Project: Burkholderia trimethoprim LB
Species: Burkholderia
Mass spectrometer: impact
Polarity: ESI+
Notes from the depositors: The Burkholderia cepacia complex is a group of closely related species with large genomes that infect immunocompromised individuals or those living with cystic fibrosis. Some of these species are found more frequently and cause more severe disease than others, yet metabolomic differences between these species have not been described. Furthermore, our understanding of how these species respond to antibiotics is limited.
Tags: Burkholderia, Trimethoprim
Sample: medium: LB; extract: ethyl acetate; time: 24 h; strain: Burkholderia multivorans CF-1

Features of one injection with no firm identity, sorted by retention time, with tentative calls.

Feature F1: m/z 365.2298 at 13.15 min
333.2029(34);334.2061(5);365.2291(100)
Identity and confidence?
Ion C19H34NaO5+, likely [M+Na]+ of C19H34O5; structure open.
Annotated peaks: 365.2291 = precursor; 333.2029 = C18H30NaO4+ loss of CH4O

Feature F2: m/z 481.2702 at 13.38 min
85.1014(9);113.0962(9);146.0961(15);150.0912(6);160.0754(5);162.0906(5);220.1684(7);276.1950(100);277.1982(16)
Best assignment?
Best ion formula, uncertain: C28H37N2O5+.
Annotated peaks: 276.1950 = C17H26NO2+; 220.1684 = C14H22NO+; 162.0906 = C10H12NO+; 160.0754 = C10H10NO+; 150.0912 = C9H12NO+; 146.0961 = C10H12N+; 113.0962 = C7H13O+; 85.1014 = C6H13+

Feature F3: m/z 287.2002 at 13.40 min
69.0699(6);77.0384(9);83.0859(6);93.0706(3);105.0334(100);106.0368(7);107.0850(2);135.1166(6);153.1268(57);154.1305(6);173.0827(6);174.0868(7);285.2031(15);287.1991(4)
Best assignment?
Best ion formula, uncertain: C19H27O2+.
Annotated peaks: 287.1991 = precursor; 153.1268 = C10H17O+ loss of C9H10O; 135.1166 = C10H15+ loss of C9H12O2; 105.0334 = C7H5O+ loss of C12H22O; 83.0859 = C6H11+; 77.0384 = C6H5+; 69.0699 = C5H9+

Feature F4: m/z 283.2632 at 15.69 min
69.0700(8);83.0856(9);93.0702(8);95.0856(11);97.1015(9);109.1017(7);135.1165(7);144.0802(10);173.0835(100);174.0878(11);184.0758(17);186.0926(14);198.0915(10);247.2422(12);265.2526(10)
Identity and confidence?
Ion C18H35O2+, likely [M+H]+ of C18H34O2; structure open. Much of the strong signal is not assigned to this ion.

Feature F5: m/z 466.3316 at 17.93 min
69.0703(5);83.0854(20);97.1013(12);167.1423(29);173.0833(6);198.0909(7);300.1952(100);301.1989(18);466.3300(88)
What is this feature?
Best ion formula, uncertain: C30H44NO3+.
Annotated peaks: 466.3300 = precursor; 300.1952 = C19H26NO2+ loss of C11H18O; 198.0909 = C13H12NO+; 167.1423 = C11H19O+; 97.1013 = C7H13+; 83.0854 = C6H11+; 69.0703 = C5H9+

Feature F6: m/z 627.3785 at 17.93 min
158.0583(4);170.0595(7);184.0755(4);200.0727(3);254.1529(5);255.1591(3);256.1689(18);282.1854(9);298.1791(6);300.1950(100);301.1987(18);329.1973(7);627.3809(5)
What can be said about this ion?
Ranked ion formulas (unconfirmed): C31H55N4O7S+ (100% of fragment height).
